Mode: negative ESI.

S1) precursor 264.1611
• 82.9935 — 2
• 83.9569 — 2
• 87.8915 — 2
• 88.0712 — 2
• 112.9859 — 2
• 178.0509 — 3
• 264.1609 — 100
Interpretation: Ion formula probably C15H22NO3-. It comes off at 294 s. CE 28.

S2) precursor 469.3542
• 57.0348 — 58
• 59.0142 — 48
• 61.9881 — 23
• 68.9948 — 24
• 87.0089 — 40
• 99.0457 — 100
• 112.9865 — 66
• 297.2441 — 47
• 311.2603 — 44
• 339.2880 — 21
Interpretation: Fragments with one fitting formula: 99.0457 C5H7O2-, 87.0089 C3H3O3-, 59.0142 C2H3O2-, 57.0348 C3H5O-. It comes off at 294 s. CE 28.

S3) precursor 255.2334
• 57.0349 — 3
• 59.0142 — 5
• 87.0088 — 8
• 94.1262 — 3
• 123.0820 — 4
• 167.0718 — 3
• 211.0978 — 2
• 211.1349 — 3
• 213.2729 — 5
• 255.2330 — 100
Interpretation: Ion formula probably C16H31O2-. The spectrum may be mixed. It comes off at 296 s. CE 28.

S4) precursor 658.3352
• 57.9681 — 3
• 61.9883 — 16
• 68.9949 — 7 [CH2NaO2-]
• 87.0083 — 5 [C3H3O3-]
• 112.9859 — 100 [C2H2NaO4-]
• 120.9083 — 4
• 214.0188 — 5
• 214.0427 — 5
• 300.9583 — 9
• 658.3410 — 5 [C30H54NNaO11P- precursor]
Interpretation: Ion formula probably C30H54NNaO11P-. This ion alone may not settle the call. Confidence 0.82. It comes off at 297 s. CE 28.

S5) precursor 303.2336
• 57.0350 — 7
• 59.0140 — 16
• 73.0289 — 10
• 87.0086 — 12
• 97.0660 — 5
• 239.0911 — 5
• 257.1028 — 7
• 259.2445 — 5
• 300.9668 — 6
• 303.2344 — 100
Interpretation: Ion formula C20H31O2-; adduct and structure open. This scan alone may not settle the call. The spectrum may be mixed. It comes off at 299 s. CE 28.

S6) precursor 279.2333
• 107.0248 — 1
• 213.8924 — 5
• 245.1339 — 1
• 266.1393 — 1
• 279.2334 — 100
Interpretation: Ion formula probably C18H31O2-. It comes off at 300 s. CE 28.

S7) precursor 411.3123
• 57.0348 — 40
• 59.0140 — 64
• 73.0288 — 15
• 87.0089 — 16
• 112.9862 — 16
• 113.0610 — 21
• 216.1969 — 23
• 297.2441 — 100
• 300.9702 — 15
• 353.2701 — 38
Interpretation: Ranked ion formulas (unconfirmed): C24H43O5-, score 0.88. Under C24H43O5-: fragment formulas: 353.2701 C21H37O4-, 297.2441 C18H33O3-, 113.0610 C6H9O2-, 87.0089 C3H3O3-, 73.0288 C3H5O2-, 59.0140 C2H3O2-, 57.0348 C3H5O-. It comes off at 300 s. CE 28.

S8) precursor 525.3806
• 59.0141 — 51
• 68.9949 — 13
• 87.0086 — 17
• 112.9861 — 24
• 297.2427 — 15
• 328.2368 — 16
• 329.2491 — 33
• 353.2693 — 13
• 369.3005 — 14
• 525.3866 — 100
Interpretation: Fragments with one fitting formula: 87.0086 C3H3O3-, 59.0141 C2H3O2-. It comes off at 300 s. CE 28.

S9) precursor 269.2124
• 59.0141 — 84 [C2H3O2-]
• 225.2220 — 3
• 269.2122 — 100 [C16H29O3- precursor]
Interpretation: C16H29O3-; most likely C16H30O3 as [M-H]-. No structure assigned. Confidence 0.90. It comes off at 301 s. CE 28.

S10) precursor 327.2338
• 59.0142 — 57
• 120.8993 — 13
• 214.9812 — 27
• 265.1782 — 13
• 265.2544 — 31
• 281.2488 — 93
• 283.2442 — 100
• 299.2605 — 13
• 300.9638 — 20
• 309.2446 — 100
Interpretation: Ion formula probably C22H31O2-. The spectrum may be mixed. It comes off at 301 s. CE 28.

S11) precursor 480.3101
• 255.2332 — 100 [C16H31O2-]
• 256.2362 — 5
• 480.3115 — 28 [C23H47NO7P- precursor]
Interpretation: C23H47NO7P-; most likely C23H48NO7P as [M-H]-. No structure assigned. Class: Glycerophospholipids. Confidence 0.99. The spectrum may be mixed. It comes off at 301 s. CE 28.
Structure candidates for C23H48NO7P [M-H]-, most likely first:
CCCCCCCCCCCCCCCC(=O)OCC(O)COP(=O)(O)OCCN(C)C (21%)
CCCCCCCCCCCCCCCC(=O)OC(COCC)COP(=O)(O)OCCN (13%)
something else (66%)

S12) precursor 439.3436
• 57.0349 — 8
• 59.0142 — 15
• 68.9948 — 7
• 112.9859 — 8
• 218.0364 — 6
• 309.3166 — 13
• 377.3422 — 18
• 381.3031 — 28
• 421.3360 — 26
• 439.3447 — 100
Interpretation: Ion formula C26H47O5-; adduct and structure open. It comes off at 301 s. CE 28.

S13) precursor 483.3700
• 57.0347 — 4 [C3H5O-]
• 59.0142 — 5 [C2H3O2-]
• 73.0288 — 4 [C3H5O2-]
• 87.0088 — 8 [C3H3O3-]
• 112.9860 — 9
• 255.2340 — 11 [C16H31O2-]
• 300.9717 — 6
• 447.3489 — 4 [C28H47O4- loss of 2 H2O]
• 465.3605 — 16 [C28H49O5- loss of H2O]
• 483.3706 — 100 [C28H51O6- precursor]
Interpretation: Ion formula probably C28H51O6-. Confidence 0.79. It comes off at 302 s. CE 28.

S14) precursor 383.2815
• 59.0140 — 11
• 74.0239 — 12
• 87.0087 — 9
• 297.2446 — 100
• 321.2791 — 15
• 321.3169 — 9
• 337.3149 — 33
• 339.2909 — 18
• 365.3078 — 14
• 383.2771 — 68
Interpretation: Fragments with one fitting formula: 87.0087 C3H3O3-, 59.0140 C2H3O2-. The spectrum may be mixed. It comes off at 303 s. CE 28.

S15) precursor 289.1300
• 57.0347 — 40 [C3H5O-]
• 59.0140 — 57 [C2H3O2-]
• 83.9652 — 17
• 87.0087 — 80 [C3H3O3-]
• 97.0661 — 52 [C6H9O-]
• 99.0455 — 19 [C5H7O2-]
• 112.9858 — 35
• 113.0611 — 29 [C6H9O2-]
• 185.0816 — 32 [C9H13O4-]
• 289.1301 — 100 [C13H21O7- precursor]
Interpretation: Ion formula probably C13H21O7-. Confidence 0.73. It comes off at 303 s. CE 28.

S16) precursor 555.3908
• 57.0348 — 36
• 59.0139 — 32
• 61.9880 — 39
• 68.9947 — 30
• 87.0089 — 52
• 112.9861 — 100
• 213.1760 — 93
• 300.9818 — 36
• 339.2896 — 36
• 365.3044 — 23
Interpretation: Ion formula probably C31H55O8-. This ion alone may not settle the call. Some main peaks are unassigned, so the spectrum may be mixed. It comes off at 305 s. CE 28.

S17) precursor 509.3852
• 57.0348 — 10 [C3H5O-]
• 61.9882 — 11
• 112.9859 — 13
• 152.9961 — 16
• 281.2495 — 81 [C18H33O2-]
• 300.9521 — 7
• 451.3417 — 9
• 465.3959 — 7 [C29H53O4- loss of CO2]
• 491.3753 — 7 [C30H51O5- loss of H2O]
• 509.3829 — 100 [C30H53O6- precursor]
Interpretation: Ion formula probably C30H53O6-. Confidence 0.66. It comes off at 305 s. CE 28.

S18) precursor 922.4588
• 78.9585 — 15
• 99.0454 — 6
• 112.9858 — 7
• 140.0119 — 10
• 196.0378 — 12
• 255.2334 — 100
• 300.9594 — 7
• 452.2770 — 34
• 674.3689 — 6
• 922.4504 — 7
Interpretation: Fragments with one fitting formula: 99.0454 C5H7O2-. It comes off at 306 s. CE 28.

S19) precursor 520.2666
• 61.9881 — 4
• 196.0388 — 3
• 213.1784 — 9
• 214.0488 — 2
• 255.2333 — 100 [C16H31O2-]
• 256.2365 — 5
• 300.9505 — 2
• 300.9839 — 3
• 452.2790 — 35 [C21H43NO7P- loss of CHNaO2]
• 520.2614 — 11 [C22H44NNaO9P- precursor]
Interpretation: Tentatively the lipid LPE 16:0 (C21H44NO7P, [M-H+HCOONa]-). This ion alone may not settle the call. Confidence 0.62. It comes off at 307 s. CE 28.

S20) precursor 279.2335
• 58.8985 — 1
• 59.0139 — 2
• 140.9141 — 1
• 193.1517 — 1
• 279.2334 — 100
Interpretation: Ion formula probably C18H31O2-. It comes off at 308 s. CE 28.

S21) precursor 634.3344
• 61.9881 — 10
• 68.9951 — 6 [CH2NaO2-]
• 100.9342 — 2
• 112.9860 — 100 [C2H2NaO4-]
• 255.2351 — 3
• 281.2487 — 5 [C18H33O2-]
• 300.9625 — 3
• 415.9147 — 2
• 588.2427 — 2
• 634.3395 — 5 [C28H54NNaO11P- precursor]
Interpretation: Ion formula probably C28H54NNaO11P-. This ion alone may not settle the call. Confidence 0.75. It comes off at 309 s. CE 28.

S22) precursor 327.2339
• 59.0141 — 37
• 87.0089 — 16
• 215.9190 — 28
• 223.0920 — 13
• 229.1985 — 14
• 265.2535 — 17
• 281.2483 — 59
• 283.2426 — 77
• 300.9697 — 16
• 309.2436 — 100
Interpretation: Ion formula probably C22H31O2-. This scan alone may not settle the call. The spectrum may be mixed. It comes off at 309 s. CE 28.

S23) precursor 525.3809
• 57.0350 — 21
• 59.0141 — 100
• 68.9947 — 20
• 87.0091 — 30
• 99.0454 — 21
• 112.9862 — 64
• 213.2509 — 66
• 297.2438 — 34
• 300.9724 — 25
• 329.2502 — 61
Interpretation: Ion formula probably C30H53O7-. This scan alone may not settle the call. It comes off at 309 s. CE 28.

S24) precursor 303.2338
• 57.0347 — 6 [C3H5O-]
• 59.0142 — 15 [C2H3O2-]
• 73.0290 — 5 [C3H5O2-]
• 87.0089 — 14
• 99.0454 — 5 [C5H7O2-]
• 113.0613 — 5 [C6H9O2-]
• 257.1025 — 9
• 259.2429 — 12 [C19H31- loss of CO2]
• 300.9684 — 6
• 303.2340 — 100 [C20H31O2- precursor]
Interpretation: Tentatively the lipid FA 20:4 (C20H32O2, [M-H]-). This scan alone may not settle the call. Confidence 0.56. The spectrum may be mixed. It comes off at 310 s. CE 28.

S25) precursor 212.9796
• 57.0348 — 2
• 59.0141 — 3
• 87.0088 — 3
• 125.0976 — 3
• 151.1132 — 4
• 166.9950 — 2
• 168.9897 — 100 [C3F7- loss of CO2]
• 169.0877 — 7
• 169.1235 — 7
Interpretation: [M-H]- of C4HF7O2; probably PFBA, O=C(O)C(F)(F)C(F)(F)C(F)(F)F or a near isomer. Confidence 0.85. It comes off at 310 s. CE 28.
Structure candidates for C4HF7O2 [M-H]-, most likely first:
PFBA, O=C(O)C(F)(F)C(F)(F)C(F)(F)F (49%)
something else (51%)

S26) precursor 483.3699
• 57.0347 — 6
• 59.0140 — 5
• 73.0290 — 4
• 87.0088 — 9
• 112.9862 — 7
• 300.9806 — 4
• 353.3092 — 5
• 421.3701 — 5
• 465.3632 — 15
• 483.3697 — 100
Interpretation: Ion formula probably C28H51O6-. This scan alone may not settle the call. It comes off at 310 s. CE 28.

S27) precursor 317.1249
• 57.0348 — 52 [C3H5O-]
• 59.0140 — 36 [C2H3O2-]
• 87.0086 — 89 [C3H3O3-]
• 97.0298 — 27 [C5H5O2-]
• 99.0453 — 76 [C5H7O2-]
• 213.8406 — 78
• 257.1382 — 29
• 271.1187 — 100 [C13H19O6- loss of CH2O2]
• 300.9755 — 33
• 317.1230 — 82 [C14H21O8- precursor]
Interpretation: Ion formula probably C14H21O8-. Confidence 0.87. It comes off at 311 s. CE 28.

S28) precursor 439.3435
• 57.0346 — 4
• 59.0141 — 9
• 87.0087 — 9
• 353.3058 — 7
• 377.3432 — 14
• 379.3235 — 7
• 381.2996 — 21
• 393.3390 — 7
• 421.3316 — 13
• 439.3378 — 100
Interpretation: Mass differences fit CH2O2 to 393.3390. Fragments with one fitting formula: 87.0087 C3H3O3-, 59.0141 C2H3O2-, 57.0346 C3H5O-. It comes off at 312 s. CE 28.

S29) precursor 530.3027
• 78.9587 — 2
• 224.0696 — 11
• 255.2333 — 100 [C16H31O2-]
• 256.2356 — 5
• 300.9628 — 6
• 480.3101 — 57
• 481.3147 — 5
• 530.3000 — 3 [C24H50ClNO7P- precursor]
Interpretation: Likely the lipid LPC 16:0 (C24H50NO7P, [M+Cl]-). Confidence 0.85. It comes off at 313 s. CE 28.

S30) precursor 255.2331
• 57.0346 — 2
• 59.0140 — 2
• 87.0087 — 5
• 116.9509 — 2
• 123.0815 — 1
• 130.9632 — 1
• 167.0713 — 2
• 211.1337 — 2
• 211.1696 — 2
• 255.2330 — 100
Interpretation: Ion formula C16H31O2-; adduct and structure open. May be an in-source fragment. It comes off at 313 s. CE 28.

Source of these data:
Sample origin: Mus musculus
MS platform: Thermo Q Exactive HF hybrid Orbitrap
Study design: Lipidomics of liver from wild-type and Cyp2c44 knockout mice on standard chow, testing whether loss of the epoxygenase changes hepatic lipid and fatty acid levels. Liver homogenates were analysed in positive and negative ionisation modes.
Material: liver
Medium: standard chow diet
Study: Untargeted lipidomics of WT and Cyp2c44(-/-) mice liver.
